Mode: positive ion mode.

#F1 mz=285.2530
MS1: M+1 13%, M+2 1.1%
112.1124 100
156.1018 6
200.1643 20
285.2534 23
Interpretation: Tentative composition C16H33N2O2+. Confidence 0.75. It comes off at 1.7 min. CE 30.
Fragment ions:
- m/z 112.1124 C7H14N+
- m/z 156.1018 C8H14NO2+
- m/z 200.1643 C11H22NO2+ loss of C5H11N
- m/z 285.2534 C16H33N2O2+ (precursor)

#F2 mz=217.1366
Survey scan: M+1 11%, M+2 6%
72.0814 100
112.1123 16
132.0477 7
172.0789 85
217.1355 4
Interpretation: Tentative composition C10H21N2OS+. Confidence 0.90. It comes off at 1.7 min. CE 30.
Fragment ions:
- m/z 72.0814 C4H10N+
- m/z 112.1123 C7H14N+
- m/z 132.0477 C5H10NOS+ loss of C5H11N
- m/z 172.0789 C8H14NOS+ loss of C2H7N
- m/z 217.1355 C10H21N2OS+ (precursor)

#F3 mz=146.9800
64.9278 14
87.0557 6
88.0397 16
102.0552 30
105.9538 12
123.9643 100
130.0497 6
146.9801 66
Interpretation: No formula scored well. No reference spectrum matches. The spectrum may be mixed. It comes off at 2.0 min. CE 30.

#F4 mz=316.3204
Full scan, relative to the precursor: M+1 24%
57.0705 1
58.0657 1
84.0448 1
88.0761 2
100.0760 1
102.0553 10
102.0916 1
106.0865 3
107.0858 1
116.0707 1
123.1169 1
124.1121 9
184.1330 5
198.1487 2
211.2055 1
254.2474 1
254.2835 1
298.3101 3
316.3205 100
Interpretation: The ion is C19H42NO2+. It comes off at 2.2 min. CE 30.

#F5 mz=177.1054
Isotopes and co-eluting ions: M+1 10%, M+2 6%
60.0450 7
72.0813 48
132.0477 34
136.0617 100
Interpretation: Precursor loses C2H7N to 132.0477. No formula scored well. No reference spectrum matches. It comes off at 2.3 min. CE 30.

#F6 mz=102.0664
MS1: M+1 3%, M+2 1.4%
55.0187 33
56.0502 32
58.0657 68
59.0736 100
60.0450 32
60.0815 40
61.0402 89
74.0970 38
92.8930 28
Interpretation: Tentative composition C3H8N3O+. The call may need more than this one scan. It comes off at 2.3 min. CE 30.

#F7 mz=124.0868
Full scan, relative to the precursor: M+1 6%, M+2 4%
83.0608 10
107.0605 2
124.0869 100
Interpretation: The ion is C6H10N3+. This scan alone may not settle the call. Confidence 0.97. It comes off at 2.4 min. CE 30.
Fragment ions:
- m/z 83.0608 C4H7N2+ loss of C2H3N
- m/z 107.0605 C6H7N2+ loss of NH3
- m/z 124.0869 C6H10N3+ (precursor)

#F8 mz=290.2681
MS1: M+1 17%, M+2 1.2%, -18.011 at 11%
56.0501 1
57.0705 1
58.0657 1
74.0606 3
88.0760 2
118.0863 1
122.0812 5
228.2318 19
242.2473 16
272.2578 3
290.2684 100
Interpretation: C16H36NO3+; most likely C16H35NO3 as [M+H]+. No structure assigned. Confidence 0.76. It comes off at 2.4 min. CE 30.
Structure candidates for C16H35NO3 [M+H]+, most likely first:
- N,N-bis(2-hydroxyethyl)dodecan-1-amine oxide, CCCCCCCCCCCC[N+]([O-])(CCO)CCO, p=0.23
- 2-[decyl-[2-(2-hydroxyethoxy)ethyl]amino]ethanol, CCCCCCCCCCN(CCO)CCOCCO, p=0.21
- 1-[bis(2-hydroxyethyl)amino]dodecan-2-ol, CCCCCCCCCCC(O)CN(CCO)CCO, p=0.05
- other, p=0.51
Fragment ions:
- m/z 56.0501 C3H6N+
- m/z 57.0705 C4H9+
- m/z 58.0657 C3H8N+
- m/z 74.0606 C3H8NO+
- m/z 88.0760 C4H10NO+
- m/z 118.0863 C5H12NO2+
- m/z 122.0812 C4H12NO3+
- m/z 228.2318 C14H30NO+ loss of C2H6O2
- m/z 242.2473 C15H32NO+ loss of CH4O2
- m/z 272.2578 C16H34NO2+ loss of H2O
- m/z 290.2684 C16H36NO3+ (precursor)

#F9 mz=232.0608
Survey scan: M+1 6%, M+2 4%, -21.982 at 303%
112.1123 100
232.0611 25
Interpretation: C7H15NNaO4S+; most likely C7H15NO4S as [M+Na]+. No structure assigned. This ion alone may not settle the call. Confidence 0.71. It comes off at 2.5 min. CE 30.
Fragment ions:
- m/z 112.1123 C7H14N+
- m/z 232.0611 C7H15NNaO4S+ (precursor)

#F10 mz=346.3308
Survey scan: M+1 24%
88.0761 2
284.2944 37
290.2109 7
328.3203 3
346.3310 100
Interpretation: [M+H]+ of C20H43NO3; a weak lead is 2-[2-(2-hydroxyethoxy)ethyl-tetradecylamino]ethanol, CCCCCCCCCCCCCCN(CCO)CCOCCO or something close to it. Class: Organonitrogen compounds. Confidence 0.65. It comes off at 2.5 min. CE 30.
Structure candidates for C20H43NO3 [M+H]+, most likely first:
- 2-[2-(2-hydroxyethoxy)ethyl-tetradecylamino]ethanol, CCCCCCCCCCCCCCN(CCO)CCOCCO, p=0.65
- other, p=0.35
Fragment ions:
- m/z 88.0761 C4H10NO+
- m/z 284.2944 C18H38NO+ loss of C2H6O2
- m/z 346.3310 C20H44NO3+ (precursor)

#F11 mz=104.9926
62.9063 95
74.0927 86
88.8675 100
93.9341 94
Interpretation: Likely inorganic or metal-containing ion. Confidence 0.65. The spectrum may be mixed. It comes off at 2.6 min. CE 30.

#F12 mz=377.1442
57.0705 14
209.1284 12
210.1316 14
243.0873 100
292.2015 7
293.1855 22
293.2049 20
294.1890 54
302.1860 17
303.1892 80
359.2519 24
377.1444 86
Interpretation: The ion is C17H21N4O6+. This scan alone may not settle the call. The spectrum may be mixed. It comes off at 2.8 min. CE 30.

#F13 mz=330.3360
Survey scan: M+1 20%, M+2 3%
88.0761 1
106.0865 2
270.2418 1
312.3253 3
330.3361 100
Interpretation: The ion is C20H44NO2+. It comes off at 2.8 min. CE 30.

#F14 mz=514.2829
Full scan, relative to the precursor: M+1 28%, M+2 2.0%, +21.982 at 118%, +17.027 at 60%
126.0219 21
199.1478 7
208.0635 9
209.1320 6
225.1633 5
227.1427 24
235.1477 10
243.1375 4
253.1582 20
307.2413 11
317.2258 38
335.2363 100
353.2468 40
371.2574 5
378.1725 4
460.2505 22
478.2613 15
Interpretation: The ion is C26H44NO7S+. It comes off at 2.8 min. CE 30.

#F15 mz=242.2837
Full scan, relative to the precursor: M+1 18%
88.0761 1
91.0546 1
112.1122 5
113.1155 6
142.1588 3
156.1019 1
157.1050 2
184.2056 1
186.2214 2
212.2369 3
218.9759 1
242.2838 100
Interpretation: The ion is C16H36N+. It comes off at 3.1 min. CE 30.

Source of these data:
Sample origin: Mus musculus
Mass spectrometer: Thermo Q Exactive HF-X Orbitrap
Study design: Liver-specific Pptc7 knockout (AAV8-Cre in Pptc7-flox mice) was compared with control vector mice under fed or 18 h fasting conditions. The study profiles liver metabolites to explore metabolic changes from Pptc7 loss. All knockout samples are fasted and all wild-type samples are fed.
Extract: acetonitrile/methanol/water 4/4/2
Method: HILIC positive mode
Treatment: fed (control)
Material: Liver
Genotype: wild type
Project: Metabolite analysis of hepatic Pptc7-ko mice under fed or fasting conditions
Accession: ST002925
